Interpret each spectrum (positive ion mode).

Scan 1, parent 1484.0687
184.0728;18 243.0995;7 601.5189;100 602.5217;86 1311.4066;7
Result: Tentative composition C82H153N2O16P2+. This ion alone may not settle the call. Much of the strong signal is not assigned to this ion. Retention 12.2 min. CE 30.

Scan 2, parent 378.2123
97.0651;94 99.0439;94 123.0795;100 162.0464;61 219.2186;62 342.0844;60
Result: Tentative composition C17H32NO8+. This scan alone may not settle the call. Retention 12.2 min. CE 30.
Annotated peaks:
m/z 97.0651 C6H9O+
m/z 99.0439 C5H7O2+
m/z 123.0795 C8H11O+

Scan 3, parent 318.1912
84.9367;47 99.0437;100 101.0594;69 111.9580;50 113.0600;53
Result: Tentative composition C15H28NO6+. Retention 12.2 min. CE 30.
Annotated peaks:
m/z 99.0437 C5H7O2+
m/z 101.0594 C5H9O2+
m/z 113.0600 C6H9O2+

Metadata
Species: Caenorhabditis elegans
Instrument: Thermo Orbitrap ID-X Tribrid
Time: day 1 adult
Medium: NGM plates with OP50, 51 mM NaCl
Genotype: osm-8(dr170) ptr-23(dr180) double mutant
Material: whole worms (day 1 adults)
Method: positive mode lipidomics, C18
Sample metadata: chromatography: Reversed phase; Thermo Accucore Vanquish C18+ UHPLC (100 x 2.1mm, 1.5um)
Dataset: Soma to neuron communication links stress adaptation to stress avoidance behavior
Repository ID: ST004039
